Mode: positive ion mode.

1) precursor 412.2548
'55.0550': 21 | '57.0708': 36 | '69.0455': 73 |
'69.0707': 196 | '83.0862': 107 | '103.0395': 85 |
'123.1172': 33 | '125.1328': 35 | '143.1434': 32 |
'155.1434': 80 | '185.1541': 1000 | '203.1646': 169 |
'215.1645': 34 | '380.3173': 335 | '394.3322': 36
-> Low-mass fragments fit 103.0395 C4H7O3+, 83.0862 C6H11+, 69.0707 C5H9+, 69.0455 C3H5N2+. RT 897 s.

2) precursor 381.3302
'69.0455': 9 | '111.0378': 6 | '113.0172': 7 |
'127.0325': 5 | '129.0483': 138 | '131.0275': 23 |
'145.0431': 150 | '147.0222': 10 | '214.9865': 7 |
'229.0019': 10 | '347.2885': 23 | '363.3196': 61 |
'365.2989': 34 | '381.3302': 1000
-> Mass differences fit H2O to 363.3196. Low-mass fragments fit 69.0455 C3H5N2+. RT 901 s.

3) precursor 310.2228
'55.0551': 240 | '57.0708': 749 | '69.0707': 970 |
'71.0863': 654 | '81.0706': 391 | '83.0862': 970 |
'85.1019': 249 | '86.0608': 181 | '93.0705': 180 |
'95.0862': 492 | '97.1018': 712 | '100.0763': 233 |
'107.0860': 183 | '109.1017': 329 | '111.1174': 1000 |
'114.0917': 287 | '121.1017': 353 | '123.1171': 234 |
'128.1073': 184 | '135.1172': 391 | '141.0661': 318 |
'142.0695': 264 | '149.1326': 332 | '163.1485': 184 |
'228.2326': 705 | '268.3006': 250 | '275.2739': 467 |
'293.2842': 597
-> Ranked ion formulas (unconfirmed): C14H32NO6+ 0.74. Under C14H32NO6+: fragment formulas: 163.1485 C12H19+, 149.1326 C11H17+, 135.1172 C10H15+, 123.1171 C9H15+, 121.1017 C9H13+, 111.1174 C8H15+, 109.1017 C8H13+, 107.0860 C8H11+, 97.1018 C7H13+, 95.0862 C7H11+, 93.0705 C7H9+, 85.1019 C6H13+, 83.0862 C6H11+, 81.0706 C6H9+, 71.0863 C5H11+, 69.0707 C5H9+, 57.0708 C4H9+, 55.0551 C4H7+. RT 905 s.

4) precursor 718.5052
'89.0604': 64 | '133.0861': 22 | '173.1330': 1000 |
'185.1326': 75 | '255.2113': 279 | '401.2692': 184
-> Tentatively CC(C)c1ccc2c(c1)CCC1C(C)(C(=O)OCC(CO)(CO)COC(=O)C3(C)CCCC4(C)c5ccc(C(C)C)cc5CCC34)CCCC21C or a related isomer (C45H64O6, [M+NH4]+). Class: Prenol lipids. RT 898 s.
Candidates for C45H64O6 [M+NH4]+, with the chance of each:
CC(C)c1ccc2c(c1)CCC1C(C)(C(=O)OCC(CO)(CO)COC(=O)C3(C)CCCC4(C)c5ccc(C(C)C)cc5CCC34)CCCC21C: 0.47
CC(C)c1ccc2c(c1)CCC1CC(C)(C(=O)OCC(CO)(CO)COC(=O)C3(C)CCC4(C)c5ccc(C(C)C)cc5CCC4C3)CCC21C: 0.10
CC(C)c1ccc2c(c1)CCC1C(C)C(C(=O)OCC(CO)(CO)COC(=O)C3(C)CCCC4(C)c5ccc(C(C)C)cc5CCC34)CCC21C: 0.06
other: 0.37
Fragment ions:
173.1330 C13H17+
185.1326 C14H17+
255.2113 C19H27+
401.2692 C25H37O4+

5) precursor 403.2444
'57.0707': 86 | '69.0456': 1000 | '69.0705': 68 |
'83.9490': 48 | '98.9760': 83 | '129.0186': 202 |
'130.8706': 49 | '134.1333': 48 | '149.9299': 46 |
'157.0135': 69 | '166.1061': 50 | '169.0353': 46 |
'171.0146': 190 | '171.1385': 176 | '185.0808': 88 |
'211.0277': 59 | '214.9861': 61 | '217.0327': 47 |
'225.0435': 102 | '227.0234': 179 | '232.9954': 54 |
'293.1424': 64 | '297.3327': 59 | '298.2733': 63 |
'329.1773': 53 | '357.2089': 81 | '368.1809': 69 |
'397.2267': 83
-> Low-mass fragments fit 171.1385 C10H19O2+, 69.0705 C5H9+, 69.0456 C3H5N2+, 57.0707 C4H9+. Ranked ion formulas (unconfirmed): C19H35N2O7+ 0.13. RT 896 s.

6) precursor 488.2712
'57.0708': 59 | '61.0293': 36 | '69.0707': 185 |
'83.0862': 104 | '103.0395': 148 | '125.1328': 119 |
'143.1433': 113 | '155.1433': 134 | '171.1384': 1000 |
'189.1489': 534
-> Ranked ion formulas (unconfirmed): C20H42NO12+ 0.86. Top candidate: [M+NH4]+ of C20H38O12. Under C20H42NO12+: main product ions: 189.1489 C10H21O3+, 171.1384 C10H19O2+, 155.1433 C10H19O+, 143.1433 C9H19O+, 125.1328 C9H17+, 103.0395 C4H7O3+, 83.0862 C6H11+, 69.0707 C5H9+, 57.0708 C4H9+. RT 898 s.

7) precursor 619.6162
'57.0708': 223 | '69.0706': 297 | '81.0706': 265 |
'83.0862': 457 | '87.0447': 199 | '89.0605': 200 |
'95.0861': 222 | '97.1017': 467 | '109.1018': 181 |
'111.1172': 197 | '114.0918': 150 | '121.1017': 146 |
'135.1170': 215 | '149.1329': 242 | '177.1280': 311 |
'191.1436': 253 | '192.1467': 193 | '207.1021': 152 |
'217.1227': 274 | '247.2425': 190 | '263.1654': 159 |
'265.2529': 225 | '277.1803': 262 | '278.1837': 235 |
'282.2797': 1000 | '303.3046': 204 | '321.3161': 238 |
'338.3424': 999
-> Tentative composition C40H79N2O2+. RT 905 s.
Fragment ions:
57.0708 C4H9+
69.0706 C5H9+
81.0706 C6H9+
83.0862 C6H11+
87.0447 C4H7O2+
95.0861 C7H11+
97.1017 C7H13+
109.1018 C8H13+
111.1172 C8H15+
114.0918 C6H12NO+
121.1017 C9H13+
135.1170 C10H15+
149.1329 C11H17+
177.1280 C12H17O+
191.1436 C13H19O+
247.2425 C18H31+
265.2529 C18H33O+
282.2797 C18H36NO+
321.3161 C22H41O+
338.3424 C22H44NO+

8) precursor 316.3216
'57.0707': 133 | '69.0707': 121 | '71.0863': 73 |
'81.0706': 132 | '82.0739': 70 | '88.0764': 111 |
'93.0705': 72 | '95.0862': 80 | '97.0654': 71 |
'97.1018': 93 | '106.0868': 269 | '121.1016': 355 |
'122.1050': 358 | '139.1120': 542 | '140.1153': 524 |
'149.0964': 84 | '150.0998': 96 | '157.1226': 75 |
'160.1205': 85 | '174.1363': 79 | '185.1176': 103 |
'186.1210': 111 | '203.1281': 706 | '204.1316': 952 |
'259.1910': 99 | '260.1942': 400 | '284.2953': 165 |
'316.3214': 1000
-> Tentative composition C19H42NO2+. Some main peaks are unassigned, so the spectrum may be mixed. RT 904 s.

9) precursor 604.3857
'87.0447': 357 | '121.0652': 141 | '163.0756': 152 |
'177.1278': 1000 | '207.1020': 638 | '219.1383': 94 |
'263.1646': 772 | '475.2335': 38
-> Likely Cc1cc(CCC(=O)OCCOCCOCCOC(=O)CCc2cc(C)c(O)c(C(C)(C)C)c2)cc(C(C)(C)C)c1O (C34H50O8, [M+NH4]+). Class: Benzene and substituted derivatives. RT 902 s.
Candidates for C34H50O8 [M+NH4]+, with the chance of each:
Cc1cc(CCC(=O)OCCOCCOCCOC(=O)CCc2cc(C)c(O)c(C(C)(C)C)c2)cc(C(C)(C)C)c1O: 0.73
other: 0.27
Fragment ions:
87.0447 C4H7O2+
121.0652 C8H9O+
163.0756 C10H11O2+
177.1278 C12H17O+
207.1020 C12H15O3+
219.1383 C14H19O2+
263.1646 C16H23O3+

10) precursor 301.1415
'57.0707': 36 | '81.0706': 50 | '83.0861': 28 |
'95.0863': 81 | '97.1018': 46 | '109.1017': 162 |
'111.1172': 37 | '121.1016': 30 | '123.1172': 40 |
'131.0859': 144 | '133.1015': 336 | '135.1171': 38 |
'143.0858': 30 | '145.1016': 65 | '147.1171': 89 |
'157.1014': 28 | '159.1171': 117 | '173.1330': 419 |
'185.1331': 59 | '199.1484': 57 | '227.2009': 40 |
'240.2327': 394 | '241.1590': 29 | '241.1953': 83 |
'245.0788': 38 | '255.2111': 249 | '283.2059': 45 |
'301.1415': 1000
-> Tentative composition C16H22NaO4+. RT 902 s.
Fragment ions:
57.0707 C4H9+
81.0706 C6H9+
83.0861 C6H11+
95.0863 C7H11+
97.1018 C7H13+
109.1017 C8H13+
111.1172 C8H15+
121.1016 C9H13+
123.1172 C9H15+
131.0859 C10H11+
133.1015 C10H13+
135.1171 C10H15+
143.0858 C11H11+
145.1016 C11H13+
147.1171 C11H15+
157.1014 C12H13+
159.1171 C12H15+
173.1330 C13H17+
185.1331 C14H17+
199.1484 C15H19+
245.0788 C12H14NaO4+ (loss of C4H8)
301.1415 C16H22NaO4+ (precursor)

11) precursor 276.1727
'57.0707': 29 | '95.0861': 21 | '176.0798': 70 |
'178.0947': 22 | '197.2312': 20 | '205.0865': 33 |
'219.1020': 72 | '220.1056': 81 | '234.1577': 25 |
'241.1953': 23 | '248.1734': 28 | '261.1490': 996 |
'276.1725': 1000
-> Ranked ion formulas (unconfirmed): C13H27NO3P+ 0.17. RT 899 s.

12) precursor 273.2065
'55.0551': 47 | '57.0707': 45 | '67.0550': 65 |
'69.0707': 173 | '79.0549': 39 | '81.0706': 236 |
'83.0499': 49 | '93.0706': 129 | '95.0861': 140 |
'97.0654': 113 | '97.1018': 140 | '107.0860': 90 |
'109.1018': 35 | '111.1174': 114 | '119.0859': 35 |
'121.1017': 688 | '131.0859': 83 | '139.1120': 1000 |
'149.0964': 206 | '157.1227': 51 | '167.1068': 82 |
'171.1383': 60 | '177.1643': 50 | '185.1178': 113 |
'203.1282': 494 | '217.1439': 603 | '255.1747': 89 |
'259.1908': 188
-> Tentatively 10-O-butyl 1-O-methyl decanedioate, CCCCOC(=O)CCCCCCCCC(=O)OC or a related isomer (C15H28O4, [M+H]+). Class: Fatty Acyls. RT 899 s.
Candidates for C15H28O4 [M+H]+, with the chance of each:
10-O-butyl 1-O-methyl decanedioate, CCCCOC(=O)CCCCCCCCC(=O)OC: 0.29
other: 0.71
Fragment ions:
55.0551 C4H7+
57.0707 C4H9+
67.0550 C5H7+
69.0707 C5H9+
81.0706 C6H9+
83.0499 C5H7O+
93.0706 C7H9+
95.0861 C7H11+
97.0654 C6H9O+
97.1018 C7H13+
107.0860 C8H11+
111.1174 C8H15+
121.1017 C9H13+
131.0859 C10H11+
139.1120 C9H15O+
149.0964 C10H13O+
157.1227 C9H17O2+
171.1383 C10H19O2+
177.1643 C13H21+ (loss of C2H8O4)
185.1178 C10H17O3+ (loss of C5H12O)
203.1282 C10H19O4+ (loss of C5H10)
217.1439 C11H21O4+ (loss of C4H8)
259.1908 C14H27O4+ (loss of CH2)

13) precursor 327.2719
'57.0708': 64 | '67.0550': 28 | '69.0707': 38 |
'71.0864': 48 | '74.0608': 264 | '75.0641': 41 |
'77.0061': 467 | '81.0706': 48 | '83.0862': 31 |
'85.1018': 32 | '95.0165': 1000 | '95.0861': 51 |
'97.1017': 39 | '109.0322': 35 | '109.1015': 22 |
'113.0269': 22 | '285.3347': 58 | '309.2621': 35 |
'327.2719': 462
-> Low-mass fragments fit 95.0861 C7H11+, 74.0608 C3H8NO+, 57.0708 C4H9+. RT 901 s.

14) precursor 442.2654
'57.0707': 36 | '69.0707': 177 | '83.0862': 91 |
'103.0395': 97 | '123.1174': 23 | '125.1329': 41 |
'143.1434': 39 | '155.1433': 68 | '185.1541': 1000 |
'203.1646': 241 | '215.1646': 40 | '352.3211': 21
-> Ranked ion formulas (unconfirmed): C19H40NO10+ 0.85. Top candidate: [M+NH4]+ of C19H36O10. Under C19H40NO10+: assigned ions: 203.1646 C11H23O3+, 185.1541 C11H21O2+, 155.1433 C10H19O+, 125.1329 C9H17+, 103.0395 C4H7O3+, 83.0862 C6H11+, 69.0707 C5H9+. RT 903 s.

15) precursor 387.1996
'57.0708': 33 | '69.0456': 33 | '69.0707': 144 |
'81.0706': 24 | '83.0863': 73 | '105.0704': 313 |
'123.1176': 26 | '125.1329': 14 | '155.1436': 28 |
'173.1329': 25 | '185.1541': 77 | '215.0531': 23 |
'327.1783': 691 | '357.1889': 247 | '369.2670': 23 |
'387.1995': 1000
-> Mass differences fit CH2O to 357.1889, C2H4O2 to 327.1783. Low-mass fragments fit 105.0704 C8H9+, 83.0863 C6H11+, 69.0707 C5H9+. Ranked ion formulas (unconfirmed): C23H31O3S+ 0.36; C17H32NaO8+ 0.18. RT 902 s.

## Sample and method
Instrument: Q Exactive
Run type: blank
Title: Tiny Earth JGI strains Batch 1
